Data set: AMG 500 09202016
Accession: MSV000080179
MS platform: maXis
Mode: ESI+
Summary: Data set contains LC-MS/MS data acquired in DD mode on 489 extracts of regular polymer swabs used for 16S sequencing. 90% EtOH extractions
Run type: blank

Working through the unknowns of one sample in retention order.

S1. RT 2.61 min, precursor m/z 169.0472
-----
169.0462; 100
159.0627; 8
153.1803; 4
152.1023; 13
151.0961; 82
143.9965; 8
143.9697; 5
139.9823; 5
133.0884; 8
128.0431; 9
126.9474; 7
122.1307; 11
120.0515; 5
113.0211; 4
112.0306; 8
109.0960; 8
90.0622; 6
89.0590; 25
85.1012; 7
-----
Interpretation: By mass alone: 89.0590 C4H9O2+. Possible markers: 89.0590 (polyethylene glycol unit). Formula: undetermined. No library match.

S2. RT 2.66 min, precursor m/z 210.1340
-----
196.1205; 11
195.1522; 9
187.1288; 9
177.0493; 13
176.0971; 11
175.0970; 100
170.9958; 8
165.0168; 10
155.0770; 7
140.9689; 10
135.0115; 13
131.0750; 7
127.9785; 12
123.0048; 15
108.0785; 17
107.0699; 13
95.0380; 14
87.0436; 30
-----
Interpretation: Likely formula C8H16O5 ([M+NH4]+, ion C8H20NO5+). This scan alone may not settle the call. Estimated probability 0.92.
Peak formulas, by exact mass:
87.0436 = C4H7O2+ (C4H13NO3 lost)
107.0699 = C4H11O3+ (C4H9NO2 lost)
175.0970 = C8H15O4+ (H2O + NH3 lost)
Chance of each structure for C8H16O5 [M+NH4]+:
2-[2-[2-(2-hydroxyethoxy)ethoxy]ethoxy]acetaldehyde, O=CCOCCOCCOCCO (0.15)
1,4,7,10-tetraoxacyclododecan-2-ol, OC1COCCOCCOCCO1 (0.05)
2-[2-(2-hydroxyethoxy)ethoxy]ethyl acetate, CC(=O)OCCOCCOCCO (0.05)
none of these (0.75)

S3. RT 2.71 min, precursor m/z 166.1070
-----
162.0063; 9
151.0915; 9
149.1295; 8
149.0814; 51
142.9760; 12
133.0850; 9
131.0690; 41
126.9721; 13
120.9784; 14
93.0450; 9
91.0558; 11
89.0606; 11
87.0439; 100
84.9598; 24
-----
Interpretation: Best ion formula, uncertain: C6H16NO4+. This scan alone may not settle the call. Estimated probability 0.62.
Peak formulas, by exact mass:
87.0439 = C4H7O2+ (C2H9NO2 lost)
89.0606 = C4H9O2+ (C2H7NO2 lost)
149.0814 = C6H13O4+ (NH3 lost)

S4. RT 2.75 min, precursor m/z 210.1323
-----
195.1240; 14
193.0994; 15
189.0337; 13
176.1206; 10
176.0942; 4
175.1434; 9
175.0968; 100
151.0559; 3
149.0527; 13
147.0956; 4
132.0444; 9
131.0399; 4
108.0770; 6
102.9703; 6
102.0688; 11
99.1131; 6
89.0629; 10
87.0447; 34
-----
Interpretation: Likely formula C8H16O5 ([M+NH4]+, ion C8H20NO5+). This scan alone may not settle the call. Estimated probability 0.82.
Peak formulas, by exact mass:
87.0447 = C4H7O2+ (C4H13NO3 lost)
175.0968 = C8H15O4+ (H2O + NH3 lost)
Chance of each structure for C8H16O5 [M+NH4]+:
2-[2-[2-(2-hydroxyethoxy)ethoxy]ethoxy]acetaldehyde, O=CCOCCOCCOCCO (0.14)
1,4,7,10-tetraoxacyclododecan-2-ol, OC1COCCOCCOCCO1 (0.05)
2-[2-(2-hydroxyethoxy)ethoxy]ethyl acetate, CC(=O)OCCOCCOCCO (0.04)
none of these (0.77)

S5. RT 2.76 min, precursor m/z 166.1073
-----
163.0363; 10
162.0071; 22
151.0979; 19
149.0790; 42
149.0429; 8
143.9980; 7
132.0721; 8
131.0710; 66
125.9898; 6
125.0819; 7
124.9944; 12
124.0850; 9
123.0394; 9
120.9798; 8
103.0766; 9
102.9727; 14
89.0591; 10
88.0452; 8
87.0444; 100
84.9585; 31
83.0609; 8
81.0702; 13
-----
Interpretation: Best ion formula, uncertain: C6H16NO4+. This spectrum alone may not be enough to confirm it. Estimated probability 0.70.
Peak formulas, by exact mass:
87.0444 = C4H7O2+ (C2H9NO2 lost)
89.0591 = C4H9O2+ (C2H7NO2 lost)
131.0710 = C6H11O3+ (H2O + NH3 lost)
Chance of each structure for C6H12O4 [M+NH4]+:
2-[2-(2-hydroxyethoxy)ethoxy]acetaldehyde, O=CCOCCOCCO (0.25)
C=C(OCCO)OCCO (in silico) (0.03)
none of these (0.72)

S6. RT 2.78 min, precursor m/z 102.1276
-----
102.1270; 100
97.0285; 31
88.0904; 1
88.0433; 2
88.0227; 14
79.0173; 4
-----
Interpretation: Best ion formula, uncertain: C6H16N+. This scan alone may not settle the call.

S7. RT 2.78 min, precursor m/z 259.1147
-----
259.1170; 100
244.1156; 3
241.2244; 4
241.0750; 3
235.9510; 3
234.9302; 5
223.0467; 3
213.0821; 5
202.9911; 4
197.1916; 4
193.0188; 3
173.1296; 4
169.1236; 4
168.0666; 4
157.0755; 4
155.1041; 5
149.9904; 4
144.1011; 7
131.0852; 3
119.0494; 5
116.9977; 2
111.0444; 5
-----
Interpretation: By mass alone: 131.0852 C10H11+. Formula: undetermined. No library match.

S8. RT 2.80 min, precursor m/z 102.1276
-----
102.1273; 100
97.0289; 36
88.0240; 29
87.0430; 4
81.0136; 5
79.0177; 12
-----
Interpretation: Best ion formula, uncertain: C6H16N+. This scan alone may not settle the call.

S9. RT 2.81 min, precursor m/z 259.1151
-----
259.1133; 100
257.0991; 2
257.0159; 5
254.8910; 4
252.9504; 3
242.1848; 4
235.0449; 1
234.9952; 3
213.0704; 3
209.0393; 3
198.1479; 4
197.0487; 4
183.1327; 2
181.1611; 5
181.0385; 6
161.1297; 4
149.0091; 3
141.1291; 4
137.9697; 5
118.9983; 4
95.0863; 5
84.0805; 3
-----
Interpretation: By mass alone: 95.0863 C7H11+, 84.0805 C5H10N+. Possible markers: 84.0805 (lysine or pipecolate immonium). Formula: undetermined. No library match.

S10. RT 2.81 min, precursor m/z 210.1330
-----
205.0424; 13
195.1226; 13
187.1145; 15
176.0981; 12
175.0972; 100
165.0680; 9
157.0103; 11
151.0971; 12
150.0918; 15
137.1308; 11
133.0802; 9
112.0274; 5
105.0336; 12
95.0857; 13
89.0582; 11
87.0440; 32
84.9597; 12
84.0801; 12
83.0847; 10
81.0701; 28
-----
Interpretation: Likely formula C8H16O5 ([M+NH4]+, ion C8H20NO5+). This scan alone may not settle the call. Estimated probability 0.90.
Peak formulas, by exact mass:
81.0701 = C6H9+ (C2H11NO5 lost)
83.0847 = C6H11+ (C2H9NO5 lost)
87.0440 = C4H7O2+ (C4H13NO3 lost)
95.0857 = C7H11+ (CH9NO5 lost)
105.0336 = C7H5O+ (CH15NO4 lost)
151.0971 = C6H15O4+ (C2H5NO lost)
175.0972 = C8H15O4+ (H2O + NH3 lost)
Chance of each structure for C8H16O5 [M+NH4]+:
2-(2-hydroxyethoxy)ethyl 4-hydroxybutanoate, O=C(CCCO)OCCOCCO (0.16)
CC(O)CC(=O)OCCOCCO (in silico) (0.05)
none of these (0.79)

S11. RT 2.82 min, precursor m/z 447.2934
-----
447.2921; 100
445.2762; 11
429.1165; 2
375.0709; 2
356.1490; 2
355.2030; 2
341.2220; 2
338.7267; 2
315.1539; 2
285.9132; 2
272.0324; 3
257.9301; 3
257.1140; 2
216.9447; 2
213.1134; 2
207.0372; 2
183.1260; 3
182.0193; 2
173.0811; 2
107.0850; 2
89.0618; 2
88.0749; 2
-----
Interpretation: By mass alone: 107.0850 C8H11+, 88.0749 C4H10NO+. Formula: undetermined. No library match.

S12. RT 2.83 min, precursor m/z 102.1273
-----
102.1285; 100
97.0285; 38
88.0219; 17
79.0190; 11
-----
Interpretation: Best ion formula, uncertain: C6H16N+. This scan alone may not settle the call.

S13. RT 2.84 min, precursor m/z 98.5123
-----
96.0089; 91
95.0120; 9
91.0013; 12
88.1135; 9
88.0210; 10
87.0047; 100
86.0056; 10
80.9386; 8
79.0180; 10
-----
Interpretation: Formula: undetermined. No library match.

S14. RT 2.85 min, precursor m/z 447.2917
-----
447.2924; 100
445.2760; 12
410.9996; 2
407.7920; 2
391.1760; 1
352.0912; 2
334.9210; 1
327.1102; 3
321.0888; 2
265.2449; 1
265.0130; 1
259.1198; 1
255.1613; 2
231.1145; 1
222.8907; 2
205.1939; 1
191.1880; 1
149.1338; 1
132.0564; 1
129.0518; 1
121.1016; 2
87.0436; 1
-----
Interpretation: Best ion formula, uncertain: C21H44NaO8+. Another ion of the same compound would help confirm this.

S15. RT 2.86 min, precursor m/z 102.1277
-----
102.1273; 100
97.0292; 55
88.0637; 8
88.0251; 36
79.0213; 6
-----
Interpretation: Best ion formula, uncertain: C6H16N+. This scan alone may not settle the call.

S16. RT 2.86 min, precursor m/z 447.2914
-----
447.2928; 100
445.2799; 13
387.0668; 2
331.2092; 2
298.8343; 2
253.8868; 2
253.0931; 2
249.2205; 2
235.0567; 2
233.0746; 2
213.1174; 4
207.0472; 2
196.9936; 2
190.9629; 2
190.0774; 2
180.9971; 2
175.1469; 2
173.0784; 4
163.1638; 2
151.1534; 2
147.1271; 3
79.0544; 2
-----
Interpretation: Best ion formula, uncertain: C21H44NaO8+. Another ion of the same compound would help confirm this.

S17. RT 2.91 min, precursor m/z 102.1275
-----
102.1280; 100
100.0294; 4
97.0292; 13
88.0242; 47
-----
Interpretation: Best ion formula, uncertain: C6H16N+.

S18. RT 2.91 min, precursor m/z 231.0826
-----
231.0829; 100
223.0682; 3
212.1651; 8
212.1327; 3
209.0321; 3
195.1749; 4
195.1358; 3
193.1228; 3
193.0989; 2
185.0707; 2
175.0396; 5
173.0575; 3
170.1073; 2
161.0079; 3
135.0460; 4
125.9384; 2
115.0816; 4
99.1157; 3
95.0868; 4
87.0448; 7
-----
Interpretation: Formula: undetermined. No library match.

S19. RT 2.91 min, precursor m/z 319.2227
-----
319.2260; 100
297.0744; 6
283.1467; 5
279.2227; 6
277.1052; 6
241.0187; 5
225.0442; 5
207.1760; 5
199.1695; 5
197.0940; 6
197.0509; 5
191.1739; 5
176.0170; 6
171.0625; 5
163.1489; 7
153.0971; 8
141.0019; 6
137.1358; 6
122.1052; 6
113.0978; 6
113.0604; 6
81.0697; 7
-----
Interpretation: By mass alone: 163.1489 C12H19+, 113.0604 C6H9O2+, 81.0697 C6H9+. Formula: undetermined. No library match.

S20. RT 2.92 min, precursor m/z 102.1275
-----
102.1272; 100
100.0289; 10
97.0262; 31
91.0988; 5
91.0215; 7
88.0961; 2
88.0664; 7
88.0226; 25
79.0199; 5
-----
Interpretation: Best ion formula, uncertain: C6H16N+. This scan alone may not settle the call.

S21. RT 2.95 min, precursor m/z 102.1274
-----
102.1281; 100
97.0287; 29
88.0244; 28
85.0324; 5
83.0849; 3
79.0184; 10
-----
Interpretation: Best ion formula, uncertain: C6H16N+. This scan alone may not settle the call.

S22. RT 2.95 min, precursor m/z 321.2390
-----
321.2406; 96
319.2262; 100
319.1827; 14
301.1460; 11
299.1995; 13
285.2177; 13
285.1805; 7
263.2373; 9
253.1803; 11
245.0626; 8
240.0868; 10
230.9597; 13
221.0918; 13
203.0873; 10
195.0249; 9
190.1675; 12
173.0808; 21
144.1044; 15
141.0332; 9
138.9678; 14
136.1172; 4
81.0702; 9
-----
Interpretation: Neutral losses: 2 H2O to 285.2177. By mass alone: 81.0702 C6H9+. Formula: undetermined. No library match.
